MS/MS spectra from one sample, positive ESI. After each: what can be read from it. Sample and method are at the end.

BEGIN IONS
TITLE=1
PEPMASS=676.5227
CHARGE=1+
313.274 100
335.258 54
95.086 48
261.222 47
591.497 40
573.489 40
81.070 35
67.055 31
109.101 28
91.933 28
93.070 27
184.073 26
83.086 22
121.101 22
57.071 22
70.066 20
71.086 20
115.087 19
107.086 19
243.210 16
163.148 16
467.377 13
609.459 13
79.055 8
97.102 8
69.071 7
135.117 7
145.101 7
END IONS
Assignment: Low-mass fragments fit 121.101 C9H13+, 115.087 C5H11N2O+, 109.101 C8H13+, 107.086 C8H11+, 97.102 C7H13+, 95.086 C7H11+, 93.070 C7H9+, 83.086 C6H11+, 81.070 C6H9+, 79.055 C6H7+, 71.086 C5H11+, 70.066 C4H8N+, 69.071 C5H9+, 67.055 C5H7+, 57.071 C4H9+. Commonly read as 70.066 (proline immonium), though other structures fit. Formula candidates: C37H75NO7P+ (score 0.24, explains 91%). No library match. Observed at 12.6 min.

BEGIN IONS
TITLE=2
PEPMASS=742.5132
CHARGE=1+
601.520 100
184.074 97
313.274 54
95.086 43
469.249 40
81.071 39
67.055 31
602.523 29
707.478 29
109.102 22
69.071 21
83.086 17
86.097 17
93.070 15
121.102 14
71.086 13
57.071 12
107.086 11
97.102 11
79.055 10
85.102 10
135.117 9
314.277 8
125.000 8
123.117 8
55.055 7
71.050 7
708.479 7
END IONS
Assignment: Mass differences fit H2O + NH3 to 707.478. Low-mass fragments fit 135.117 C10H15+, 123.117 C9H15+, 121.102 C9H13+, 109.102 C8H13+, 107.086 C8H11+, 97.102 C7H13+, 95.086 C7H11+, 93.070 C7H9+, 86.097 C5H12N+, 85.102 C6H13+, 83.086 C6H11+, 81.071 C6H9+, 79.055 C6H7+, 71.086 C5H11+, 69.071 C5H9+, 67.055 C5H7+, 57.071 C4H9+, 55.055 C4H7+. No formula scored well. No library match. Observed at 12.6 min.

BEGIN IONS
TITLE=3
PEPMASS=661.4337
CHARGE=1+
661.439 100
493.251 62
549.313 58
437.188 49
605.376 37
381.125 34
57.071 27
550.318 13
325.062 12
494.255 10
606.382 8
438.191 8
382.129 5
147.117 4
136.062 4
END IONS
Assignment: Tentative composition C42H62O4P+. Confidence 0.63. Observed at 12.7 min.
Ranked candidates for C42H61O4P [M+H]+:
  CC(C)(C)c1ccc(OP2(=O)Oc3c(cc(C(C)(C)C)cc3C(C)(C)C)-c3cc(C(C)(C)C)cc(C(C)(C)C)c3O2)c(C(C)(C)C)c1 (in silico) 15%
  other 85%
Peaks:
  661.439: C42H62O4P+ precursor
  605.376: C38H54O4P+
  549.313: C34H46O4P+
  493.251: C30H38O4P+
  437.188: C26H30O4P+
  381.125: C22H22O4P+
  325.062: C18H14O4P+
  147.117: C11H15+
  57.071: C4H9+

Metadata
Sample origin: Homo sapiens
Mass spectrometer: Q-Exactive
Preparation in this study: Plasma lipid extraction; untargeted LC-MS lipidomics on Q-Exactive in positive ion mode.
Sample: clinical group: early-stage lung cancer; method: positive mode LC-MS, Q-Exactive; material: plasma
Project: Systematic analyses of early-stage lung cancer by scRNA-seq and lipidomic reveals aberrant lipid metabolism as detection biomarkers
